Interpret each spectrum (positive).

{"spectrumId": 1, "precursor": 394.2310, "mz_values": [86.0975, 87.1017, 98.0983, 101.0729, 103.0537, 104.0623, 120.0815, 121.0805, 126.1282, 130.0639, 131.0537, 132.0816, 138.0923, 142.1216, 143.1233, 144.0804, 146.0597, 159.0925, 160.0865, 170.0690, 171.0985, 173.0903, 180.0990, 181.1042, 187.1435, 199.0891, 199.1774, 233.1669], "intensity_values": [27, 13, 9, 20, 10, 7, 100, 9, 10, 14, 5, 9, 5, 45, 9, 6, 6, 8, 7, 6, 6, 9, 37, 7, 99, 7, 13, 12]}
Tentative composition C20H32N3O5+. Estimated probability 0.56. Observed at 4.0 min.
Peak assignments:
187.1435 C9H19N2O2+
160.0865 C9H10N3+
159.0925 C10H11N2+
146.0597 C9H8NO+
144.0804 C10H10N+
138.0923 C8H12NO+
132.0816 C9H10N+
126.1282 C8H16N+
120.0815 C8H10N+
103.0537 C8H7+

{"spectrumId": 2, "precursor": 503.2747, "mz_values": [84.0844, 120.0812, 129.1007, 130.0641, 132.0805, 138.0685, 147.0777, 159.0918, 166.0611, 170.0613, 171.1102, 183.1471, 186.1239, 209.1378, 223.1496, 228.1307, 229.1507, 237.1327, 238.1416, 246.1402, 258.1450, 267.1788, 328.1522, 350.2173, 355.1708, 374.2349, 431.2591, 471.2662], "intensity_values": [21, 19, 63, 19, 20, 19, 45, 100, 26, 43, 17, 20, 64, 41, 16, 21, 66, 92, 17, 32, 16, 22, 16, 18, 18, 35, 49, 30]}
Precursor loses C5H7NO3 to 374.2349. Low-mass fragments fit 159.0918 C10H11N2+, 132.0805 C9H10N+, 120.0812 C8H10N+. Often a marker: 159.0918 (tryptophan immonium), 120.0812 (phenylalanine immonium); isomers are possible. Formula: undetermined. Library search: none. Observed at 4.0 min.

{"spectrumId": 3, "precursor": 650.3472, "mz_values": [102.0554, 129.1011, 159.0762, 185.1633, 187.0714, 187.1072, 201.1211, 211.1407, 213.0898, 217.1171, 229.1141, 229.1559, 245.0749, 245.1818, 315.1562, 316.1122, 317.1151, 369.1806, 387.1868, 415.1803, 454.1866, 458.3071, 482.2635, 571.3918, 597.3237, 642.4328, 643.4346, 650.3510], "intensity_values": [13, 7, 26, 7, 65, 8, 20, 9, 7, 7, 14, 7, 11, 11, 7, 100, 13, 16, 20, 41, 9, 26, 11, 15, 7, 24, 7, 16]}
Low-mass fragments fit 159.0762 C6H11N2O3+, 102.0554 C4H8NO2+. Formula: undetermined. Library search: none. Observed at 4.0 min.

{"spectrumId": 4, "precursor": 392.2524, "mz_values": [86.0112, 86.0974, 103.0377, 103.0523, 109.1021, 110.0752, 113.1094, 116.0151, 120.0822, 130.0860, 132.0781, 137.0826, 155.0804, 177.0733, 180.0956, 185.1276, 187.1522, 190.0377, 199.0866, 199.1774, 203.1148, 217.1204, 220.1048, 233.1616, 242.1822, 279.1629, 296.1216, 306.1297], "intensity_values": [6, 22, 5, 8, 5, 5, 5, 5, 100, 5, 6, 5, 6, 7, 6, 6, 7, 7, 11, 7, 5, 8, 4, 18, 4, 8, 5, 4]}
Ion C21H34N3O4+, likely [M+H]+ of C21H33N3O4; structure open. Observed at 4.0 min.

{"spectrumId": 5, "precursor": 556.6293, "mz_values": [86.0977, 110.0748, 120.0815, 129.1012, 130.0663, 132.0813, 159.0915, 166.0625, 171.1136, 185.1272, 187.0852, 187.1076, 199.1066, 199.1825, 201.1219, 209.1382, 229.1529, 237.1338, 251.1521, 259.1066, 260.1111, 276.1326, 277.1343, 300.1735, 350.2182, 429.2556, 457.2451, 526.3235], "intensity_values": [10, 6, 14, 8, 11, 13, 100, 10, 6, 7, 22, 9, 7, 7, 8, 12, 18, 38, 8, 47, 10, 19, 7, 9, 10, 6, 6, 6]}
Low-mass fragments fit 159.0915 C10H11N2+, 132.0813 C9H10N+, 120.0815 C8H10N+. Often a marker: 159.0915 (tryptophan immonium); isomers are possible. Formula: undetermined. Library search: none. Observed at 4.0 min.

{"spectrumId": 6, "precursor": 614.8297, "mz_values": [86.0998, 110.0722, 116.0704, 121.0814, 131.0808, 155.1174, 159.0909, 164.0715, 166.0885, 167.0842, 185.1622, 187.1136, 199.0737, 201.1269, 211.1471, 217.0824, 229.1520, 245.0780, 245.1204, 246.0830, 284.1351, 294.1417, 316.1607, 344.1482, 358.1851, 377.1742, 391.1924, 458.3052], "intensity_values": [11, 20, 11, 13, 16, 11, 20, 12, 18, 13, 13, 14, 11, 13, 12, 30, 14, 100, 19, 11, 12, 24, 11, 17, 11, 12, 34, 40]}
Low-mass fragments fit 159.0909 C10H11N2+, 131.0808 C5H11N2O2+, 116.0704 C5H10NO2+. Often a marker: 159.0909 (tryptophan immonium); isomers are possible. Formula: undetermined. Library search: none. Observed at 4.0 min.

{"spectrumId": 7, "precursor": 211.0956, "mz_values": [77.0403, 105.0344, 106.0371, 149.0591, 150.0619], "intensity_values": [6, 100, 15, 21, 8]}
[M+H]+ of C11H14O4, probably 2-(2-Hydroxyethoxy)ethyl benzoate, O=C(OCCOCCO)c1ccccc1. Likely class: Benzene and substituted derivatives. A better scan would help confirm this. Estimated probability 0.71. Observed at 4.0 min.
Peak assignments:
149.0591 C9H9O2+ (C2H6O2 lost)
105.0344 C7H5O+ benzoyl
Possible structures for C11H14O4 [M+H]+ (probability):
2-(2-Hydroxyethoxy)ethyl benzoate, O=C(OCCOCCO)c1ccccc1: 71%
other: 29%

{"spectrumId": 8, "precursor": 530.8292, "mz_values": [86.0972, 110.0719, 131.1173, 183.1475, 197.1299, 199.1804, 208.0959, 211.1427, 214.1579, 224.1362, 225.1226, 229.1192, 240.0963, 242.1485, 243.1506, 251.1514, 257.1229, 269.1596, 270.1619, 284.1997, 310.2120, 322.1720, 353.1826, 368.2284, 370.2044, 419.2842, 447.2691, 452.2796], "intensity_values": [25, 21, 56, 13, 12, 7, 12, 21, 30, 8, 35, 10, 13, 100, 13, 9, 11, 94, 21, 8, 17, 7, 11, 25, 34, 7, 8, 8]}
Low-mass fragments fit 86.0972 C5H12N+. Often a marker: 86.0972 (leucine or isoleucine immonium); isomers are possible. Formula: undetermined. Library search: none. Observed at 4.1 min.

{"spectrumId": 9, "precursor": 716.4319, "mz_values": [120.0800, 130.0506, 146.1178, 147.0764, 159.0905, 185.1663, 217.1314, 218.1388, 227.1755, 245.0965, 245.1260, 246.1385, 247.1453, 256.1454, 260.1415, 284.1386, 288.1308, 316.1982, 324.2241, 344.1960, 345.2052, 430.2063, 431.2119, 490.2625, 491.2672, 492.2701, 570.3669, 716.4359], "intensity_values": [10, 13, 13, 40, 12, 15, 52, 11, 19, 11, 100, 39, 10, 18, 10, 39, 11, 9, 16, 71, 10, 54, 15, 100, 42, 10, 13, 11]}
Ion C36H58N7O8+, likely [M+H]+ of C36H57N7O8; structure open. Likely class: Polypeptides. A better scan would help confirm this. Estimated probability 0.81. Observed at 4.1 min.
Peak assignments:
716.4359 C36H58N7O8+ (precursor)
570.3669 C31H48N5O5+
490.2625 C19H36N7O8+
344.1960 C19H26N3O3+
324.2241 C12H30N5O5+
316.1982 C13H26N5O4+
288.1308 C10H18N5O5+
284.1386 C16H18N3O2+
260.1415 C16H20O3+•
256.1454 C15H18N3O+
247.1453 C14H19N2O2+
245.0965 C18H13O+
227.1755 C12H23N2O2+
218.1388 C10H20NO4+
147.0764 C5H11N2O3+
146.1178 C7H16NO2+
130.0506 C5H8NO3+
120.0800 C8H10N+

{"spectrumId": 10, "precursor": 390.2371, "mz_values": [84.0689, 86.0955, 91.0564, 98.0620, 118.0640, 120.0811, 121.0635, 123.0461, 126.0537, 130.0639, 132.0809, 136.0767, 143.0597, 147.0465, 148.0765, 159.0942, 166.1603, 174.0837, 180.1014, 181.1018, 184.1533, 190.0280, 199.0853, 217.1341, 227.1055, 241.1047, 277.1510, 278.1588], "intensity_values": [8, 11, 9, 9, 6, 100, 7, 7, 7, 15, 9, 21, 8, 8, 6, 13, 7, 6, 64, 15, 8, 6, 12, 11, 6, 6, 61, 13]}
Ion C21H32N3O4+, likely [M+H]+ of C21H31N3O4; structure open. Estimated probability 0.80. Observed at 4.1 min.
Peak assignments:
217.1341 C13H17N2O+
180.1014 C10H14NO2+
148.0765 C9H10NO+
143.0597 C9H7N2+
136.0767 C8H10NO+
132.0809 C9H10N+
120.0811 C8H10N+
Possible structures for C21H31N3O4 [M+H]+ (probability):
CCC(C)C(N)C(=O)N1CCCC1C(=O)NC(Cc1ccccc1)C(=O)OC (in silico): 4%
C=CCC(C(=O)NO)C(CC(C)C)C(=O)NC(Cc1ccccc1)C(=O)NC: 3%
COC(=O)C(Cc1ccccc1)NC(=O)C1CCCN1C(=O)C(N)CC(C)C (in silico): 3%
other: 90%

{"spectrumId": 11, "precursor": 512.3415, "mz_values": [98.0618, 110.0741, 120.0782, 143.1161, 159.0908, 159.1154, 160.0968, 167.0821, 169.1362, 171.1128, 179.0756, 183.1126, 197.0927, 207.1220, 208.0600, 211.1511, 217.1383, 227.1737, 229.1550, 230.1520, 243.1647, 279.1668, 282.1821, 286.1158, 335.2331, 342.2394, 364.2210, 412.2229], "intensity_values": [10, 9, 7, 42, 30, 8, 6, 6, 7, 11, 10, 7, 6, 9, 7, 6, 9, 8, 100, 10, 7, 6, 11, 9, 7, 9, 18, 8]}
Ion C25H46N5O6+, likely [M+H]+ of C25H45N5O6; structure open. A better scan would help confirm this. Estimated probability 0.87. Observed at 4.1 min.
Peak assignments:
364.2210 C14H30N5O6+
342.2394 C17H32N3O4+
335.2331 C19H31N2O3+
286.1158 C10H16N5O5+
282.1821 C14H24N3O3+
279.1668 C10H23N4O5+
229.1550 C11H21N2O3+
208.0600 C10H10NO4+
207.1220 C9H19O5+
197.0927 C9H13N2O3+
183.1126 C9H15N2O2+
171.1128 C8H15N2O2+
167.0821 C8H11N2O2+
159.0908 C10H11N2+

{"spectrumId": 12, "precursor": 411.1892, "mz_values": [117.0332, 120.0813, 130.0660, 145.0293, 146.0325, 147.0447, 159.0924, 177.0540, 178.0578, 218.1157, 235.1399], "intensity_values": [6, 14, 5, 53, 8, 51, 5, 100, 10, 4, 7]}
[M+H]+ of C23H26N2O5, probably COc1cc(C=CC(=O)NCCCCNC(=O)C=Cc2ccc(O)cc2)ccc1O. Likely class: Cinnamic acids and derivatives. Estimated probability 0.70. Observed at 4.2 min.
Peak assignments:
177.0540 C10H9O3+ feruloyl acylium
159.0924 C10H11N2+
147.0447 C9H7O2+ coumaroyl acylium
145.0293 C9H5O2+
130.0660 C9H8N+
120.0813 C8H10N+
117.0332 C8H5O+
Possible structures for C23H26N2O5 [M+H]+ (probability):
COc1cc(C=CC(=O)NCCCCNC(=O)C=Cc2ccc(O)cc2)ccc1O: 70%
Coumaroyl feruloylputrescine, COc1cc(C=CC(=O)N(CCCCN)C(=O)C=Cc2ccc(O)cc2)ccc1O: 4%
other: 26%

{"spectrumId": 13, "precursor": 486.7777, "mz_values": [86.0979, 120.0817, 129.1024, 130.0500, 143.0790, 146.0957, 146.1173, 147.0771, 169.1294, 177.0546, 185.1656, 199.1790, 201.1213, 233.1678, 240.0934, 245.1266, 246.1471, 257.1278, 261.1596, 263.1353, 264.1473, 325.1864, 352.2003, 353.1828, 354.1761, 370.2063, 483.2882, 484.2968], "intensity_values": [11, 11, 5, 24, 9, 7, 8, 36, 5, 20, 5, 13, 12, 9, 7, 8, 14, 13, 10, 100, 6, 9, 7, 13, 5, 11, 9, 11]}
Low-mass fragments fit 146.0957 C10H12N+, 130.0500 C5H8NO3+, 120.0817 C8H10N+. Formula: undetermined. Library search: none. Observed at 4.2 min.

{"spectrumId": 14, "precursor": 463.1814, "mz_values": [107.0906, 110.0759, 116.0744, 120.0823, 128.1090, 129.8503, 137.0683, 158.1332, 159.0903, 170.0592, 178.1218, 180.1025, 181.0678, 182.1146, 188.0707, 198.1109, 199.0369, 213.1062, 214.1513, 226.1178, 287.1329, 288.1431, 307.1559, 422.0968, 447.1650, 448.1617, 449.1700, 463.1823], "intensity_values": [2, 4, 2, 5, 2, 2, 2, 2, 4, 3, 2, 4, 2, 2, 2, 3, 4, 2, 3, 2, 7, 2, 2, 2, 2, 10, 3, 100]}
Tentatively Diferuloyl putrescine, COc1cc(C=CC(=O)NCCCCNC(=O)C=Cc2ccc(O)c(OC)c2)ccc1O or a related isomer (C24H28N2O6, [M+Na]+). This ion alone may not settle the call. Estimated probability 0.69. Observed at 4.2 min.
Peak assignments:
463.1823 C24H28N2NaO6+ (precursor)
449.1700 C23H26N2NaO6+ (CH2 lost)
448.1617 C23H25N2NaO6+•
447.1650 C24H26NNaO6+•
307.1559 C17H23O5+
199.0369 C10H8NaO3+
198.1109 C8H17NNaO3+
188.0707 C11H10NO2+
182.1146 C8H17NNaO2+
180.1025 C10H14NO2+
178.1218 C11H16NO+
170.0592 C11H8NO+
159.0903 C8H12N2Na+
137.0683 C5H10N2NaO+

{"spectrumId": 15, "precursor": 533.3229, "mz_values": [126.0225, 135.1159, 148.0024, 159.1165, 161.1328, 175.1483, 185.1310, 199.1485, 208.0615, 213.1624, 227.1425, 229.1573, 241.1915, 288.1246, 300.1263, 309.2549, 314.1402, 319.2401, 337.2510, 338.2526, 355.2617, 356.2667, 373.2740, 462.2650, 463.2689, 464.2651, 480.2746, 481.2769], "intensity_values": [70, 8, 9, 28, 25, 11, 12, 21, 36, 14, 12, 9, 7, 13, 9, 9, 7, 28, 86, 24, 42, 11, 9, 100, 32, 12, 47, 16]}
Tentatively taurohyocholic acid, CC(CCC(=O)NCCS(=O)(=O)O)C1CCC2C3C(O)C(O)C4CC(O)CCC4(C)C3CCC12C (C26H45NO7S, [M+NH4]+). Likely class: Steroids and steroid derivatives. Estimated probability 0.67. Observed at 4.2 min.
Peak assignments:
464.2651 C22H42NO7S+ (C4H7N lost)
373.2740 C24H37O3+
355.2617 C24H35O2+
309.2549 C18H33N2O2+
300.1263 C14H22NO4S+
288.1246 C16H18NO4+
241.1915 C13H25N2O2+
227.1425 C16H19O+
208.0615 C10H10NO4+
199.1485 C15H19+
175.1483 C13H19+
161.1328 C12H17+
159.1165 C12H15+
135.1159 C10H15+
126.0225 C2H8NO3S+
Possible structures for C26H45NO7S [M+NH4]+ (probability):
taurohyocholic acid, CC(CCC(=O)NCCS(=O)(=O)O)C1CCC2C3C(O)C(O)C4CC(O)CCC4(C)C3CCC12C: 67%
CC(CCC(=O)NCCS(=O)(=O)O)C1CCC2C3(O)CCC4CC(O)CCC4(C)C3CC(O)C12C: 5%
other: 28%

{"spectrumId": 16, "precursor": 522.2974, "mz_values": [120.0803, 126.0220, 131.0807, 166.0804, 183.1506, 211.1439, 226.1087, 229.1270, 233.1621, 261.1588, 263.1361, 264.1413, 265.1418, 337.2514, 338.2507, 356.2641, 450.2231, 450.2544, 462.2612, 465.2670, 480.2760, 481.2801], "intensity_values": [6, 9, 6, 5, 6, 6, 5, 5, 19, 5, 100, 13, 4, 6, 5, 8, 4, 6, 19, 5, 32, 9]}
Low-mass fragments fit 131.0807 C5H11N2O2+, 120.0803 C8H10N+. Formula: undetermined. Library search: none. Observed at 4.3 min.

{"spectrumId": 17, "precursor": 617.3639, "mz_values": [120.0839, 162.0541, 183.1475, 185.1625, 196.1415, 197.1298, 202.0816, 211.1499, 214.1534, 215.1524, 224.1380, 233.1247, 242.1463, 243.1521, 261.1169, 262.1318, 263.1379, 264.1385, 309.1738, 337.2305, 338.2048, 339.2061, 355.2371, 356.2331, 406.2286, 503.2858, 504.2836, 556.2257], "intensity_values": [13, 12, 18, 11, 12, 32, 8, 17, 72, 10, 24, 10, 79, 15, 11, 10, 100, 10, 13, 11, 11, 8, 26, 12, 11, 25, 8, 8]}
Ion C31H49N6O7+, likely [M+H]+ of C31H48N6O7; structure open. Likely class: Polypeptides. A better scan would help confirm this. Estimated probability 0.84. Observed at 4.3 min.
Peak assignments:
503.2858 C26H39N4O6+
406.2286 C16H32N5O7+
356.2331 C21H30N3O2+
355.2371 C22H31N2O2+
339.2061 C21H27N2O2+
309.1738 C20H23NO2+•
262.1318 C14H18N2O3+•
242.1463 C6H20N5O5+
233.1247 C8H17N4O4+
202.0816 C7H12N3O4+
196.1415 C5H18N5O3+

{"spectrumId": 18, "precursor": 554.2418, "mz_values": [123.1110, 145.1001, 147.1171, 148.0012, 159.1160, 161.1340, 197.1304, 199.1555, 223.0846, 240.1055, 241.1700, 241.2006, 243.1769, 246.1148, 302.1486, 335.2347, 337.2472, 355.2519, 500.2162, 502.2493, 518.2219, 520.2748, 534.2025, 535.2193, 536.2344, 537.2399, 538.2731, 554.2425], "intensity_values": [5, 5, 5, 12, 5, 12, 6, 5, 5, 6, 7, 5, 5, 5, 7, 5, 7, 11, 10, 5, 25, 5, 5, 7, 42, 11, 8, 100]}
Precursor loses H2O to 536.2344, 2 H2O to 518.2219. Low-mass fragments fit 159.1160 C12H15+, 147.1171 C11H15+. Formula: undetermined. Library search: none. Observed at 4.4 min.

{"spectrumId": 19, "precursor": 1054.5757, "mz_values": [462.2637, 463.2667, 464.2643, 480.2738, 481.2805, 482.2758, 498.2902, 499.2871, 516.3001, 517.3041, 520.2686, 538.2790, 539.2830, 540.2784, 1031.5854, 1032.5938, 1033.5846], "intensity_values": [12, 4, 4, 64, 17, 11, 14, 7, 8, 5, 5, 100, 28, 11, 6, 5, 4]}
Composition C52H90N2NaO14S2+; not identified further. What was isolated is the M+1 isotope of that ion. Observed at 4.4 min.

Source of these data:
Sample origin: Mus musculus
MS platform: maXis 4G
Preparation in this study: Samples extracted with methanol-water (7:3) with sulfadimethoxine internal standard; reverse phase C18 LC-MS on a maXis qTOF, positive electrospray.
Material: stomach
Treatment: glycocholic acid gavage
Extract: methanol-water (7:3)
Project: Bile acids gavage experiment
